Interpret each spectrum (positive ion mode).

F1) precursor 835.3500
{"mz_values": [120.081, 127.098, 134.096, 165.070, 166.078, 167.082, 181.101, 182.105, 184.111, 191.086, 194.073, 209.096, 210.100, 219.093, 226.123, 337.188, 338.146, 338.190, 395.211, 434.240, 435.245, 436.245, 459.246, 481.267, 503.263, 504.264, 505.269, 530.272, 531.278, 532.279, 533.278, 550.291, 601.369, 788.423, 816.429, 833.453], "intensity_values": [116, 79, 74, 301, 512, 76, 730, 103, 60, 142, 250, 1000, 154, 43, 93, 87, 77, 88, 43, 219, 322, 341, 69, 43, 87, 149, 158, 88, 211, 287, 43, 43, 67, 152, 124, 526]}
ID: By mass alone: 134.096 C9H12N+, 127.098 C5H11N4+, 120.081 C8H10N+. No formula scored well. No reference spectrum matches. RT 11.3 min.

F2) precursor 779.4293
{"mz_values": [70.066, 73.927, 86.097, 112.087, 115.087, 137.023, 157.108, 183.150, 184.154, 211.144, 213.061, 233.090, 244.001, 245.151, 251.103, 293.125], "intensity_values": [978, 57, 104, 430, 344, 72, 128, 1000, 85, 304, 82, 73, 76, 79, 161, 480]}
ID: By mass alone: 115.087 C5H11N2O+, 112.087 C5H10N3+, 86.097 C5H12N+, 70.066 C4H8N+. Often a marker: 70.066 (proline immonium); isomers are possible. No formula scored well. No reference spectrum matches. RT 11.0 min.

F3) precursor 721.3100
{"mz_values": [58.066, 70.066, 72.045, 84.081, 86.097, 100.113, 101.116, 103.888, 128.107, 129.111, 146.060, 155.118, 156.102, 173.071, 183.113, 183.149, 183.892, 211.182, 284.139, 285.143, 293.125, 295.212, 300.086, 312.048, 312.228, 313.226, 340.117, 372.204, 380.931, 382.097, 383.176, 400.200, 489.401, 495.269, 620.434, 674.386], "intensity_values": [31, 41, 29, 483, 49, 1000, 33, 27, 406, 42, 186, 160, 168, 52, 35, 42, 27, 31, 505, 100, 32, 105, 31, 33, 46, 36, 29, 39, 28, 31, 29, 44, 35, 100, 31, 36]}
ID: By mass alone: 128.107 C7H14NO+, 100.113 C6H14N+, 84.081 C5H10N+. Often a marker: 84.081 (lysine or pipecolate immonium); isomers are possible. No formula scored well. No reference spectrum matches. RT 11.1 min.

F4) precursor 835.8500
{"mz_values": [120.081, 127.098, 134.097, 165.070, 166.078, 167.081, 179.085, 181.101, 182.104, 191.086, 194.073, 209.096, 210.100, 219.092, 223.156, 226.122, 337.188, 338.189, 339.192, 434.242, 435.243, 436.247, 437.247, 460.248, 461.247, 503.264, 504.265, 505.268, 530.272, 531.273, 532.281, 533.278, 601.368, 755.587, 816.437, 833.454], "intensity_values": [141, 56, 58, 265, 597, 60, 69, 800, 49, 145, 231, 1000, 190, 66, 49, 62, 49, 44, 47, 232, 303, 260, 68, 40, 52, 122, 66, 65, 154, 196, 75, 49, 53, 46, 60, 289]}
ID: By mass alone: 134.097 C9H12N+, 127.098 C5H11N4+, 120.081 C8H10N+. No formula scored well. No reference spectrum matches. RT 11.3 min.

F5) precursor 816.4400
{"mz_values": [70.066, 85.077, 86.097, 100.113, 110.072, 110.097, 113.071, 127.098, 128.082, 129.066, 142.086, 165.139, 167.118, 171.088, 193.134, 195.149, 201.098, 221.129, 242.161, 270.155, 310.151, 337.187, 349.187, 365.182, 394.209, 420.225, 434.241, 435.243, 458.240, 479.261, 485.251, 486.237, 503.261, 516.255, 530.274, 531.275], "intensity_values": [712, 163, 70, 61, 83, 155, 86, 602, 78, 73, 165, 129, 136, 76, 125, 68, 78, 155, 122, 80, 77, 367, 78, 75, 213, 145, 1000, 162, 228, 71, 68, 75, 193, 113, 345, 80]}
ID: By mass alone: 171.088 C6H11N4O2+, 165.139 C10H17N2+, 129.066 C5H9N2O2+, 128.082 C5H10N3O+, 127.098 C5H11N4+, 113.071 C5H9N2O+, 110.097 C7H12N+, 110.072 C5H8N3+, 100.113 C6H14N+, 86.097 C5H12N+, 85.077 C4H9N2+, 70.066 C4H8N+. Often a marker: 70.066 (proline immonium); isomers are possible. No formula scored well. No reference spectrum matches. RT 10.9 min.

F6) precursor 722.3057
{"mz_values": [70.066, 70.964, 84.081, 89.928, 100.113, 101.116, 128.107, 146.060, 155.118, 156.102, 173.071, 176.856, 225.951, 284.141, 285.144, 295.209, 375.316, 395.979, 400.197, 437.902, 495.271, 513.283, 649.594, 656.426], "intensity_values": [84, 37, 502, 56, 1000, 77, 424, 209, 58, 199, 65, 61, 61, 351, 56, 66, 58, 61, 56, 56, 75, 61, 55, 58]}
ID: By mass alone: 155.118 C8H15N2O+, 100.113 C6H14N+, 84.081 C5H10N+, 70.066 C4H8N+. Often a marker: 84.081 (lysine or pipecolate immonium); isomers are possible. No formula scored well. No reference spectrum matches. RT 11.0 min.

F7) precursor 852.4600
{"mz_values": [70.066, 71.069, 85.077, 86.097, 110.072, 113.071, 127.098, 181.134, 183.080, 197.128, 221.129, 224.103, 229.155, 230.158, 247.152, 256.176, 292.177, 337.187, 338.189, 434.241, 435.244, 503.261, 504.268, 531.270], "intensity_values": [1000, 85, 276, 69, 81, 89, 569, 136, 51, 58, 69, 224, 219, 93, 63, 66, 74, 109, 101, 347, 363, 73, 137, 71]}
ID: By mass alone: 127.098 C5H11N4+, 113.071 C5H9N2O+, 86.097 C5H12N+, 85.077 C4H9N2+, 70.066 C4H8N+. Often a marker: 70.066 (proline immonium); isomers are possible. No formula scored well. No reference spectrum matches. RT 11.0 min.

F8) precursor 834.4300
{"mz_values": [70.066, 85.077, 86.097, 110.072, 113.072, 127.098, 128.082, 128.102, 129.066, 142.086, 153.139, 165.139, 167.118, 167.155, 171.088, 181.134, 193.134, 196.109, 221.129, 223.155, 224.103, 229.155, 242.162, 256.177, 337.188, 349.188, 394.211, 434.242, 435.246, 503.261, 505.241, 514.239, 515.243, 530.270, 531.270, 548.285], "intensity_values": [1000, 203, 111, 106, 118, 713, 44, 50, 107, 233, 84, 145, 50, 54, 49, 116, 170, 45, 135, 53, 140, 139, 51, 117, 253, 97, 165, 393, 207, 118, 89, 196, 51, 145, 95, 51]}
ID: By mass alone: 167.155 C10H19N2+, 167.118 C9H15N2O+, 165.139 C10H17N2+, 153.139 C9H17N2+, 129.066 C5H9N2O2+, 127.098 C5H11N4+, 113.072 C5H9N2O+, 110.072 C5H8N3+, 86.097 C5H12N+, 85.077 C4H9N2+, 70.066 C4H8N+. Often a marker: 70.066 (proline immonium); isomers are possible. No formula scored well. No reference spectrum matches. RT 10.8 min.

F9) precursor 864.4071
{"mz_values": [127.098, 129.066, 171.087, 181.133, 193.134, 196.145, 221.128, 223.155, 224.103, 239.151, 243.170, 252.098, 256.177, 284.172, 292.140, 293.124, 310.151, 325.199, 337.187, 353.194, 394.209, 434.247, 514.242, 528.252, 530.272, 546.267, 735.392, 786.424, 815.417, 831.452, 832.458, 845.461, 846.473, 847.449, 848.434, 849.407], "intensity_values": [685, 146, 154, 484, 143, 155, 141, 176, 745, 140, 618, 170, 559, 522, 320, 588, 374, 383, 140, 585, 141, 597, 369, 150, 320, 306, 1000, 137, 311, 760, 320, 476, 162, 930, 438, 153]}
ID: By mass alone: 129.066 C5H9N2O2+, 127.098 C5H11N4+. No formula scored well. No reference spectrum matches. RT 10.8 min.

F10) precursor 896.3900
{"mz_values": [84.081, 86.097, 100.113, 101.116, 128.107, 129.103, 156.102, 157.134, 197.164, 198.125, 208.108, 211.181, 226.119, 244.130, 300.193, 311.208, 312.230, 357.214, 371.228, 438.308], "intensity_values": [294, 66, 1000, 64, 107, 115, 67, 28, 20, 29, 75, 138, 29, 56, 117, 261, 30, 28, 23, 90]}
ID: By mass alone: 129.103 C6H13N2O+, 128.107 C7H14NO+, 100.113 C6H14N+, 86.097 C5H12N+, 84.081 C5H10N+. Often a marker: 84.081 (lysine or pipecolate immonium); isomers are possible. No formula scored well. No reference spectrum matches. RT 11.1 min.

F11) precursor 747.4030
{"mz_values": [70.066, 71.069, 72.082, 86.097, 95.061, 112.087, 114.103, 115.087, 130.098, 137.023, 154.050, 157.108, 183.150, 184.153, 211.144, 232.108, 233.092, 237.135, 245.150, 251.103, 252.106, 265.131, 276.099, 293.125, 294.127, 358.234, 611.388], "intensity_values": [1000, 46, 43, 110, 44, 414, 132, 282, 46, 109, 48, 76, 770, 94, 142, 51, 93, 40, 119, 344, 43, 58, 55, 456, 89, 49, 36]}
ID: C35H55N8O10+; most likely C35H54N8O10 as [M+H]+. No structure assigned. Likely class: Carboxylic acids and derivatives. (p = 0.84). RT 11.0 min.
Peak formulas, by exact mass: 70.066 C4H8N+ | 72.082 C4H10N+ | 86.097 C5H12N+ | 95.061 C5H7N2+ | 112.087 C5H10N3+ | 114.103 C5H12N3+ | 115.087 C5H11N2O+ | 130.098 C5H12N3O+ | 137.023 C7H5O3+ | 154.050 C7H8NO3+ | 157.108 C6H13N4O+ | 183.150 C10H19N2O+ | 211.144 C11H19N2O2+ | 232.108 C12H14N3O2+ | 245.150 C11H21N2O4+ | 251.103 C12H15N2O4+ | 265.131 C12H17N4O3+ | 276.099 C13H14N3O4+ | 358.234 C17H32N3O5+

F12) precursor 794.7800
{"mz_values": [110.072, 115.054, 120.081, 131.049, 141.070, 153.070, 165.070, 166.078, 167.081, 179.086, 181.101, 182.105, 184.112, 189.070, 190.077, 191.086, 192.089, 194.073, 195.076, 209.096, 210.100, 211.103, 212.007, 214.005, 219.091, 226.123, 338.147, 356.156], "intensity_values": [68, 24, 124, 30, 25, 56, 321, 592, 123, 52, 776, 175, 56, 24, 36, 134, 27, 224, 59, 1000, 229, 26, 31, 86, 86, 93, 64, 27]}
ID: By mass alone: 120.081 C8H10N+, 110.072 C5H8N3+. No formula scored well. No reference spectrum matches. RT 11.6 min.

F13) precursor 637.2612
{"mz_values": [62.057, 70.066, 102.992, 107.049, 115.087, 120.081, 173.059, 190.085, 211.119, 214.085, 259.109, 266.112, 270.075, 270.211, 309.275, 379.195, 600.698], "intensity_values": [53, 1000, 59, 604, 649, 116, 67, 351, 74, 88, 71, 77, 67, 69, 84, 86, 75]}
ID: By mass alone: 120.081 C8H10N+, 115.087 C5H11N2O+, 107.049 C7H7O+, 70.066 C4H8N+. Often a marker: 70.066 (proline immonium); isomers are possible. No formula scored well. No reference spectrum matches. RT 10.8 min.

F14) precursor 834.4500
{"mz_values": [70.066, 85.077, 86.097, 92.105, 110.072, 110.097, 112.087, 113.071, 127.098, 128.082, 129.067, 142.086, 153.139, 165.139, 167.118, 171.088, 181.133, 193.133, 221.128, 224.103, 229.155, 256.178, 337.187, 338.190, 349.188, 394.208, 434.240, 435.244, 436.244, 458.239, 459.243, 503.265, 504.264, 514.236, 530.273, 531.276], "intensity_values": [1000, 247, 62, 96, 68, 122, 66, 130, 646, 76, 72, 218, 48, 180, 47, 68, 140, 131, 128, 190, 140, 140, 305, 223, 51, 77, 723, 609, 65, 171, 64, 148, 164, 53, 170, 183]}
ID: By mass alone: 171.088 C6H11N4O2+, 165.139 C10H17N2+, 129.067 C5H9N2O2+, 128.082 C5H10N3O+, 127.098 C5H11N4+, 113.071 C5H9N2O+, 112.087 C5H10N3+, 110.097 C7H12N+, 86.097 C5H12N+, 85.077 C4H9N2+, 70.066 C4H8N+. Often a marker: 70.066 (proline immonium); isomers are possible. No formula scored well. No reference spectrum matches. RT 11.0 min.

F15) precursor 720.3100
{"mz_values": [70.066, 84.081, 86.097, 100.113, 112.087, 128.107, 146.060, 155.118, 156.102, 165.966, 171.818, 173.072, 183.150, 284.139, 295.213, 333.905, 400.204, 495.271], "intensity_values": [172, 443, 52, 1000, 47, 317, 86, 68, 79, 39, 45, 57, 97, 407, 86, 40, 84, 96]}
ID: By mass alone: 128.107 C7H14NO+, 100.113 C6H14N+, 86.097 C5H12N+, 84.081 C5H10N+, 70.066 C4H8N+. Often a marker: 84.081 (lysine or pipecolate immonium), 70.066 (proline immonium); isomers are possible. No formula scored well. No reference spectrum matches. RT 11.0 min.

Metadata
Organism or sample type: Theonella swinhoei
Mass spectrometer: Q Exactive
Preparation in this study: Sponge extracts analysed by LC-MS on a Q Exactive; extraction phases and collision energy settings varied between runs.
Title: Theonella swinhoei (white chemotype)
